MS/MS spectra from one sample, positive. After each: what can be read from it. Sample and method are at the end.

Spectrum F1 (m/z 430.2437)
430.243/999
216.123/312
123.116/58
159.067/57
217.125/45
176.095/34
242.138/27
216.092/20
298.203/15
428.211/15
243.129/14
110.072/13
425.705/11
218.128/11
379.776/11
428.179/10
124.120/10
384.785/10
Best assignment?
[M+H]+ of C21H35NO8, probably COC(=O)CCC(=O)OCCN1C(C)(C)CC(OC(=O)CCC(=O)OC)CC1(C)C. Estimated probability 0.73. Eluted at 140 s.
Candidates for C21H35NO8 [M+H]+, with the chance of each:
  73% COC(=O)CCC(=O)OCCN1C(C)(C)CC(OC(=O)CCC(=O)OC)CC1(C)C
  27% not listed

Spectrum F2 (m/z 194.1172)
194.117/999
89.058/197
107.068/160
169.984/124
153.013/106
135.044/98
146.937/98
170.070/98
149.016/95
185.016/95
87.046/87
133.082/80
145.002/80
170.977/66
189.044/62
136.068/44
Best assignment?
Losses from the precursor: C3H9N to 135.044. Best ion formula, uncertain: C11H16NO2+. Eluted at 137 s.

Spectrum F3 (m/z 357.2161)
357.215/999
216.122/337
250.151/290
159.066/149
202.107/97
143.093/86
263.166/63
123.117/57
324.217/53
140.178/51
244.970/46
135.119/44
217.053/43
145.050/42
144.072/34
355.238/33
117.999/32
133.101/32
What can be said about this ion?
Fragments with one fitting formula: 133.101 C10H13+, 123.117 C9H15+. Eluted at 137 s.

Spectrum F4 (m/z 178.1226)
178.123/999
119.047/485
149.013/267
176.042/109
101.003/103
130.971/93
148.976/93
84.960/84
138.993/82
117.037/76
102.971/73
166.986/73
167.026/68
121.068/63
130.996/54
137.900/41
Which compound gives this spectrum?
Best ion formula, uncertain: C11H16NO+. A better scan would help confirm this. Eluted at 19 s.

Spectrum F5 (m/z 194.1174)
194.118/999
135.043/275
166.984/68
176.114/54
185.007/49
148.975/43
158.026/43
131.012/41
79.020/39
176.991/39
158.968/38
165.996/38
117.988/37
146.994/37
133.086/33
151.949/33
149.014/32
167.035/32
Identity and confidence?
Losses from the precursor: C3H9N to 135.043. Best ion formula, uncertain: C11H16NO2+. Eluted at 103 s.

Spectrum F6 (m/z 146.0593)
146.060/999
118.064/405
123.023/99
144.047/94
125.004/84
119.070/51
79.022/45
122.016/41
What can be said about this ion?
Losses from the precursor: CO to 118.064. The ion is C9H8NO+. Eluted at 136 s.

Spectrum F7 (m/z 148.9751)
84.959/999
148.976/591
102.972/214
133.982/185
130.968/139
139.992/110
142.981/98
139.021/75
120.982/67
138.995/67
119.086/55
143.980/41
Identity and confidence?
Likely inorganic or metal-containing ion. Estimated probability 0.80. Eluted at 89 s.

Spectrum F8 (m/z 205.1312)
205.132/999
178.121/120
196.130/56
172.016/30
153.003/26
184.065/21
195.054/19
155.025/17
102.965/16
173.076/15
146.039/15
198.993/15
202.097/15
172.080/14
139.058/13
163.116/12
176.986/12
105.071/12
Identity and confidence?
The ion is C10H18N2NaO+. A better scan would help confirm this. Eluted at 156 s.

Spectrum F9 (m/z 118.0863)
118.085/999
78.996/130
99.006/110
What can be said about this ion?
Best ion formula, uncertain: C5H12NO2+. A better scan would help confirm this. Eluted at 124 s.

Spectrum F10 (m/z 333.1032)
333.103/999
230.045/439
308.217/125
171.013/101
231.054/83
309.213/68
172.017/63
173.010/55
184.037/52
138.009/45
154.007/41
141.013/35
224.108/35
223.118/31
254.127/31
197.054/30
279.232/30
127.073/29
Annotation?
Unassigned. Eluted at 165 s.

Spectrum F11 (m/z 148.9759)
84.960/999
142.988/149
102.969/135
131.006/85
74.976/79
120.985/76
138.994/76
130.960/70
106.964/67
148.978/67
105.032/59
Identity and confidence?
Reads as iron adduct ion (FeC2H7NO3+). Estimated probability 0.96. Eluted at 57 s.

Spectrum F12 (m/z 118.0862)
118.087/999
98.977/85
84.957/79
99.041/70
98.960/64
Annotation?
Best ion formula, uncertain: C5H12NO2+. Eluted at 60 s.

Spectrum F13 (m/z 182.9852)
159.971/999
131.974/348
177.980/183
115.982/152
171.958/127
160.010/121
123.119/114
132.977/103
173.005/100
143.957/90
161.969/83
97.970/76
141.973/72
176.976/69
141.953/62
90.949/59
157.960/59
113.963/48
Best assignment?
Likely inorganic or metal-containing ion. Estimated probability 0.80. Eluted at 98 s.

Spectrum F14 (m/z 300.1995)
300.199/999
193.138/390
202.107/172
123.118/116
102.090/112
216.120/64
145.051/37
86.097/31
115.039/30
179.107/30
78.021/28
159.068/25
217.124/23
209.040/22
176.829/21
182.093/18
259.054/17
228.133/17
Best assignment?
Fragments with one fitting formula: 123.118 C9H15+, 86.097 C5H12N+. Eluted at 126 s.

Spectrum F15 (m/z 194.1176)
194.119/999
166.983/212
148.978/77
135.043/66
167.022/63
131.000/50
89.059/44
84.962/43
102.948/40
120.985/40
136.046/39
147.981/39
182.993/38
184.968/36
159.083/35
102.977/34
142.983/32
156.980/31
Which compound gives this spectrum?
Losses from the precursor: C3H9N to 135.043. Best ion formula, uncertain: C11H16NO2+. A better scan would help confirm this. Eluted at 19 s.

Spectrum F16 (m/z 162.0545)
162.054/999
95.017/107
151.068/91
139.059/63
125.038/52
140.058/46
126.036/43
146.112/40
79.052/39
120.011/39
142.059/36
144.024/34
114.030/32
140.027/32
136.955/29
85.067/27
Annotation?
Best ion formula, uncertain: C9H8NO2+. A better scan would help confirm this. Eluted at 129 s.

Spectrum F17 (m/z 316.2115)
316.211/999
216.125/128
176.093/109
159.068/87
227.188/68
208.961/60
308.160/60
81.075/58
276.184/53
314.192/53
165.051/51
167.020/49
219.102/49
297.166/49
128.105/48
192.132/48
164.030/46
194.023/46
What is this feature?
Best ion formula, uncertain: C16H30NO5+. A better scan would help confirm this. Eluted at 121 s.

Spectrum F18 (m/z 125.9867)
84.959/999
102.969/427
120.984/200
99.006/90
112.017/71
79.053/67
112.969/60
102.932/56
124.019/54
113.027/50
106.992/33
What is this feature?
Likely inorganic or metal-containing ion. Estimated probability 0.80. Eluted at 100 s.

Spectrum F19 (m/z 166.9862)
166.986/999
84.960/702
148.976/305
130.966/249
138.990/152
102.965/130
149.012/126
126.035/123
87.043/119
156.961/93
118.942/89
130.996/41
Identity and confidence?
Likely inorganic or metal-containing ion. Estimated probability 0.80. Eluted at 40 s.

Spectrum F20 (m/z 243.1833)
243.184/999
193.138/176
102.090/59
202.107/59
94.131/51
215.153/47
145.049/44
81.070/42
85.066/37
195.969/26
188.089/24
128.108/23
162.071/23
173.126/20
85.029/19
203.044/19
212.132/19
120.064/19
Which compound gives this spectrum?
Losses from the precursor: C2H4 to 215.153. Fragments with one fitting formula: 128.108 C7H14NO+, 81.070 C6H9+. Eluted at 114 s.

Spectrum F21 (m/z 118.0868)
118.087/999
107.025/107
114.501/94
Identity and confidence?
Best ion formula, uncertain: C5H12NO2+. A better scan would help confirm this. Eluted at 156 s.

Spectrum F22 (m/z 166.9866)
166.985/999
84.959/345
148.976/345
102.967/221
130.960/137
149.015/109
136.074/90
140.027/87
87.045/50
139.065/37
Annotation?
Likely inorganic or metal-containing ion. Estimated probability 0.80. Eluted at 64 s.

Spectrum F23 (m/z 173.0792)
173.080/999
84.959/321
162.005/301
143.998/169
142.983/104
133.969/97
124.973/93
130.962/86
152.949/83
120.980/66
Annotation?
Likely inorganic or metal-containing ion. A better scan would help confirm this. Estimated probability 0.77. Eluted at 91 s.

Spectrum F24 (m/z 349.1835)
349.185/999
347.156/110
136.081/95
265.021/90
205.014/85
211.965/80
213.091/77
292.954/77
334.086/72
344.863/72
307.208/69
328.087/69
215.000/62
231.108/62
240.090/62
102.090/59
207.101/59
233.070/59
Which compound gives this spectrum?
Best ion formula, uncertain: C14H30NaO8+. Another ion of the same compound would help confirm this. Eluted at 122 s.

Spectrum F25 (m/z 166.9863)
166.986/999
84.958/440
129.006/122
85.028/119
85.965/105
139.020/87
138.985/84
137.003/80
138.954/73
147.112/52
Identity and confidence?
Likely inorganic or metal-containing ion. A better scan would help confirm this. Estimated probability 0.75. Eluted at 86 s.

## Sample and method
Mass spectrometer: maXis
Sample: run type: blank
Data set: CalTech murine model autism study
Repository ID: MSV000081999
